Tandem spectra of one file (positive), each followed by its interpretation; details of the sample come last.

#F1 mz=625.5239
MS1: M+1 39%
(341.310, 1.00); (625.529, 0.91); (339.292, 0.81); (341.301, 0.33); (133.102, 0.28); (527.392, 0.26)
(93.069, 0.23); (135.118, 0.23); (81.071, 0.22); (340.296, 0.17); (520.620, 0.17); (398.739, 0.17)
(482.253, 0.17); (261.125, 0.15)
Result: Unknown. RT = 14.5 min Collision energy 15.

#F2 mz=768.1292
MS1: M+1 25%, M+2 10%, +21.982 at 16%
(261.130, 1.00); (768.131, 0.24); (428.040, 0.20); (136.063, 0.16); (262.133, 0.10); (263.126, 0.05)
(243.118, 0.05); (159.060, 0.04) C6H11N2OS+; (132.048, 0.04); (184.099, 0.04); (243.123, 0.03); (262.126, 0.03)
(410.024, 0.02)
Result: C21H37N7O16P3S+; most likely C21H36N7O16P3S as [M+H]+. No structure assigned. Likely class: Purine nucleotides. (p = 0.98). RT = 14.6 min Collision energy 15.
Structure candidates for C21H36N7O16P3S [M+H]+, most likely first: Coenzyme a, CC(C)(COP(=O)(O)OP(=O)(O)OCC1OC(n2cnc3c(N)ncnc32)C(O)C1OP(=O)(O)O)C(O)C(=O)NCCC(=O)NCCS (30%); something else (70%)

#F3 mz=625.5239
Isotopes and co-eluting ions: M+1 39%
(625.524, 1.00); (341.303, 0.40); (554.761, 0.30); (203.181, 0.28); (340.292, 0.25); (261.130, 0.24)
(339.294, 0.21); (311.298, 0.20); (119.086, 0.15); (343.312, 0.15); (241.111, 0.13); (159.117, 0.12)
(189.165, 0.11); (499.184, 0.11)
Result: Not annotated. RT = 14.6 min Collision energy 15.

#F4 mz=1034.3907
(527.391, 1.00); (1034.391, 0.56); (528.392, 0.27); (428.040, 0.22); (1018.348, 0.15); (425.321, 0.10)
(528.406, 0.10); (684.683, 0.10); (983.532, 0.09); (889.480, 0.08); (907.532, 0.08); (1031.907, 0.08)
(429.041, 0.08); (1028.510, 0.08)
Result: C39H71N7O17P3S+; most likely C39H70N7O17P3S as [M+H]+. No structure assigned. Much of the strong signal is not assigned to this ion. The spectrum may be mixed. RT = 14.6 min Collision energy 15.

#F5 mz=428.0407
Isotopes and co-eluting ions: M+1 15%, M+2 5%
(136.064, 1.00); (184.077, 0.26); (119.038, 0.25); (137.060, 0.19); (159.065, 0.16); (99.042, 0.13) C5H7O2+
(112.091, 0.12); (324.262, 0.11); (152.018, 0.11); (296.042, 0.11); (86.062, 0.10); (330.161, 0.09)
(83.051, 0.08); (264.107, 0.07)
Result: Composition C10H16N5O10P2+; not identified further. This scan alone may not settle the call. (p = 0.92). RT = 14.6 min Collision energy 15.
Structure candidates for C10H15N5O10P2 [M+H]+, most likely first: Adenosine 5'-diphosphate, Nc1ncnc2c1ncn2C1OC(COP(=O)(O)OP(=O)(O)O)C(O)C1O (5%); Adenosine 3',5'-diphosphate, Nc1ncnc2c1ncn2C1OC(COP(=O)(O)O)C(OP(=O)(O)O)C1O (3%); adenosine-2'-5'-diphosphate, Nc1ncnc2c1ncn2C1OC(COP(=O)(O)O)C(O)C1OP(=O)(O)O (3%); something else (89%)

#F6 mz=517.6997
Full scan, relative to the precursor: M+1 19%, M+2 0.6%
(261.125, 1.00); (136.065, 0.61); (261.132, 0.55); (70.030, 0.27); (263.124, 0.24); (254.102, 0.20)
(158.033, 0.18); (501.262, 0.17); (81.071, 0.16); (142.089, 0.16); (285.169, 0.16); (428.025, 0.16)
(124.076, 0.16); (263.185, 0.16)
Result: No confident match or formula. RT = 14.6 min Collision energy 15.

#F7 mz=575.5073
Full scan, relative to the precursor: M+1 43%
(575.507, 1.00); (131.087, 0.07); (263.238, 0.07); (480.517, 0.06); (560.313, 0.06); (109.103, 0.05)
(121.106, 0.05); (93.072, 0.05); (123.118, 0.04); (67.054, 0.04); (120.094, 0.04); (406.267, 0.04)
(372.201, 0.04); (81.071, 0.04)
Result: No annotation. RT = 14.6 min Collision energy 15.

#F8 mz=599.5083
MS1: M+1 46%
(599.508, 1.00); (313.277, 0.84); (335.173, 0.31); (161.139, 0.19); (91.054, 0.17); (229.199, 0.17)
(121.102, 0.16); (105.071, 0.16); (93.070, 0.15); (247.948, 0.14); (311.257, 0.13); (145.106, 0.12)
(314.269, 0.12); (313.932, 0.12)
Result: No annotation. RT = 14.6 min Collision energy 15.

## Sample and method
Instrument: Waters SYNAPT G2-S
